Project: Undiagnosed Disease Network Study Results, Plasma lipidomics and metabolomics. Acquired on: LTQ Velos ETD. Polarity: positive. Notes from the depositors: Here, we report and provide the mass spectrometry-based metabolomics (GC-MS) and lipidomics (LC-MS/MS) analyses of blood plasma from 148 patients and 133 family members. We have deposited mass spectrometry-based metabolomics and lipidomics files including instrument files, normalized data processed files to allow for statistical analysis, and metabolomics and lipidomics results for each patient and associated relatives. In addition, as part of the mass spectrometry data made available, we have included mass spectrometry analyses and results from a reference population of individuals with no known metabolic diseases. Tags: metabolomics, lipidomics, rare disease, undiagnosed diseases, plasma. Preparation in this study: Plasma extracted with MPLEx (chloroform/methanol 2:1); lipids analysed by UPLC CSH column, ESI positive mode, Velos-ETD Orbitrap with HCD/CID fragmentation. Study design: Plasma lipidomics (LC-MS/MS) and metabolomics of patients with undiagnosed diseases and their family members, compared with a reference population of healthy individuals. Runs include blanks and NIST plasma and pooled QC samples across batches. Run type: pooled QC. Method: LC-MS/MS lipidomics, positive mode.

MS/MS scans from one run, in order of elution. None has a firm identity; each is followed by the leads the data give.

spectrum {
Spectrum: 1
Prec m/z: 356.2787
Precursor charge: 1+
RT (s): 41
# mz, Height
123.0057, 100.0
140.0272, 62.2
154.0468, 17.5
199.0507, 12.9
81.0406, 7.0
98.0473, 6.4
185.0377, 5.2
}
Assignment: Tentative composition C20H38NO4+. A better scan would help confirm this. Much of the strong signal is not assigned to this ion.

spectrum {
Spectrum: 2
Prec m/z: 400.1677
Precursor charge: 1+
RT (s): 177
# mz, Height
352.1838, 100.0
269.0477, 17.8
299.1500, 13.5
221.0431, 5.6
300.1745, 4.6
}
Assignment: Composition C21H26N3O3S+; not identified further. A better scan would help confirm this.

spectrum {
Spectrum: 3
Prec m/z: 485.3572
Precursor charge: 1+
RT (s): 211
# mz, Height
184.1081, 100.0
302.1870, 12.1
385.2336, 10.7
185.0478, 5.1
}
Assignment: Tentative composition C26H49N2O6+. A better scan would help confirm this.
Candidates for C26H48N2O6 [M+H]+, with the chance of each: CC1(C)CC(OC(=O)CCC(=O)OC2CC(C)(C)N(CCO)C(C)(C)C2)CC(C)(C)N1CCO 0.27; CCON1C(C)(C)CC(OC(=O)CCC(=O)OC2CC(C)(C)N(OCC)C(C)(C)C2)CC1(C)C 0.03; none of these 0.70
Annotated peaks: 385.2336 = C19H33N2O6+

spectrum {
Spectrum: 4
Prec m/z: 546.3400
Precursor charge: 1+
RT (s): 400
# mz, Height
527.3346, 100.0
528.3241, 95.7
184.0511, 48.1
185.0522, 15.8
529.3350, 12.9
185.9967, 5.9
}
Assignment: Tentatively the lipid LPC 20:4 (C28H50NO7P, [M+H]+). The selected precursor is its M+2 isotope peak.

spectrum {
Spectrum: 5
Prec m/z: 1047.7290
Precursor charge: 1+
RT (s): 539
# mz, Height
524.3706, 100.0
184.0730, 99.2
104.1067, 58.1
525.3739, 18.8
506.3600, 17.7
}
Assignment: Composition C52H109N2O14P2+; not identified further. Likely class: Glycerophospholipids.
Annotated peaks: 104.1067 = C5H14NO+; 184.0730 = C5H15NO4P+

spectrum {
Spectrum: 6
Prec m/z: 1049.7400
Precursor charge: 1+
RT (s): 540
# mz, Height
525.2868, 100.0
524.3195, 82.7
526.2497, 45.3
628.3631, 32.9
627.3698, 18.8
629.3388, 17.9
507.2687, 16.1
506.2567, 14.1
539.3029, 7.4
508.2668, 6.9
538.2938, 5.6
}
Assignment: Tentative composition C52H109N2O14P2+. The selected precursor is its M+2 isotope peak.

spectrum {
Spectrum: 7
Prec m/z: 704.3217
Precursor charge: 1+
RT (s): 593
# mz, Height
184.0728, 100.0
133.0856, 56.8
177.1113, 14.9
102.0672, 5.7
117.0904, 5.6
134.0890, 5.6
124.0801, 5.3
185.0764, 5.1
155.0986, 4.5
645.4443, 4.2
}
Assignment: Unknown.

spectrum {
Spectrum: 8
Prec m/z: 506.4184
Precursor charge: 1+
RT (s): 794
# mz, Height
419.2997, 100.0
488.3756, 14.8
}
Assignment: Tentative formulas, best first: C31H56NO4+, score 0.08.

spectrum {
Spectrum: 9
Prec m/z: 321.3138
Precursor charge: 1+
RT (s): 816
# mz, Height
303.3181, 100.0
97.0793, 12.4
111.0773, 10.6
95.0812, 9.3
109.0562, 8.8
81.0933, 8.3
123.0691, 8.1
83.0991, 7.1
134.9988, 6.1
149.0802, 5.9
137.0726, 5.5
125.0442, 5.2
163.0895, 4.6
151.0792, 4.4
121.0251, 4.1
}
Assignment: Composition C22H41O+; not identified further. A better scan would help confirm this. Much of the strong signal is not assigned to this ion.

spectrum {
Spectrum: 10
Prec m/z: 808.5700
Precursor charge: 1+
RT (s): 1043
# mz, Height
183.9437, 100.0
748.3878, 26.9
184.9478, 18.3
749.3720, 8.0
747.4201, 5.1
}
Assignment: Tentative composition C46H81NO8P+. The selected precursor is its M+2 isotope peak.

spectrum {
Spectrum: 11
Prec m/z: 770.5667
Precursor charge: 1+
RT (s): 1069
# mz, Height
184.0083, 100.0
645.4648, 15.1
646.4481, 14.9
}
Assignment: Tentative composition C43H81NO8P+.

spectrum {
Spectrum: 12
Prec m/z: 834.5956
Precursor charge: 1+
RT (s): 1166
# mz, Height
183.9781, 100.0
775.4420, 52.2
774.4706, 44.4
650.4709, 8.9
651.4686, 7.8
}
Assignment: Tentative composition C48H85NO8P+.
Annotated peaks: 650.4709 = C34H69NO8P+

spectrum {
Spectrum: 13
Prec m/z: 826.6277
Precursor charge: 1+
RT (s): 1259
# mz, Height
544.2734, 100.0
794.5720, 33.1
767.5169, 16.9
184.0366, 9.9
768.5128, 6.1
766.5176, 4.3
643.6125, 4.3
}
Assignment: Composition C47H89NO8P+; not identified further. A better scan would help confirm this. Much of the strong signal is not assigned to this ion.

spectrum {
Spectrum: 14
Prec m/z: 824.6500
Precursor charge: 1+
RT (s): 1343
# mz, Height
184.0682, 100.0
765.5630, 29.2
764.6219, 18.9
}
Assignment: Composition C48H91NO7P+; not identified further. Much of the strong signal is not assigned to this ion.

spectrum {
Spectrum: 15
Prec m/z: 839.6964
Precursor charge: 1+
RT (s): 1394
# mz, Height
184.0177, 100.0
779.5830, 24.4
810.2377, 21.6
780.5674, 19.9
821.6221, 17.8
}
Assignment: Tentatively the lipid SM 44:3;O2 (C49H95N2O6P, [M+H]+). A better scan would help confirm this.

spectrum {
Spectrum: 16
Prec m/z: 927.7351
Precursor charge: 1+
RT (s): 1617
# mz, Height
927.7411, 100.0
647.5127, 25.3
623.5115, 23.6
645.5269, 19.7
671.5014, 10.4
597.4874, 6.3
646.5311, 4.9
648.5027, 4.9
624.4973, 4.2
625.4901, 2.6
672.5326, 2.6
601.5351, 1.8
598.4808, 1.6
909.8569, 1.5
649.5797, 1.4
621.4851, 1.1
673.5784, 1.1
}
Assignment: Composition C59H100NaO6+; not identified further. A better scan would help confirm this.

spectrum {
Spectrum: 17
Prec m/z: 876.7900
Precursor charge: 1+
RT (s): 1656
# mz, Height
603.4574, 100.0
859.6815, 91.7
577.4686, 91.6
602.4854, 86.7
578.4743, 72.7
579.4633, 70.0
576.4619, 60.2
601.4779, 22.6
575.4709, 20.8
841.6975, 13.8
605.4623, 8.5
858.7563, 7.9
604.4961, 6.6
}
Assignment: Tentative composition C55H104NO6+. The selected precursor is its M+2 isotope peak.

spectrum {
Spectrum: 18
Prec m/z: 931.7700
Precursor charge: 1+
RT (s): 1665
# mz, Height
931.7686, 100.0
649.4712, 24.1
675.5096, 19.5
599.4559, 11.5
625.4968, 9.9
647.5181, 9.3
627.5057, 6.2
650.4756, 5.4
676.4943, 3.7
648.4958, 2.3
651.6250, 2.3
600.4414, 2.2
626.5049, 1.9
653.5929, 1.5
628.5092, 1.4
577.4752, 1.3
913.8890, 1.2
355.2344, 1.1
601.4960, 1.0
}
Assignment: Tentative composition C59H104NaO6+. A better scan would help confirm this.

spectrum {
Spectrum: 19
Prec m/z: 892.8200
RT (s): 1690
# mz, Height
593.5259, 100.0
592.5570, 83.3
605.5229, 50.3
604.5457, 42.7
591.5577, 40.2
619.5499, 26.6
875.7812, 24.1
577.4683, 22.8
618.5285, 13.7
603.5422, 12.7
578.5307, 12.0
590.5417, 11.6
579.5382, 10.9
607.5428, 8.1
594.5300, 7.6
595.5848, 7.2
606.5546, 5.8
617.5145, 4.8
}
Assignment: Tentative composition C56H108NO6+. The selected precursor is its M+2 isotope peak.

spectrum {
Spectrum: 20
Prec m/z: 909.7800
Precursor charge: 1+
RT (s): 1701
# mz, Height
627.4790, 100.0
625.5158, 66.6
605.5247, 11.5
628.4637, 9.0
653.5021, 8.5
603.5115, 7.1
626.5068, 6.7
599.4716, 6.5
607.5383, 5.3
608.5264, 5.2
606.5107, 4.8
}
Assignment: Composition C57H106NaO6+; not identified further. A better scan would help confirm this.
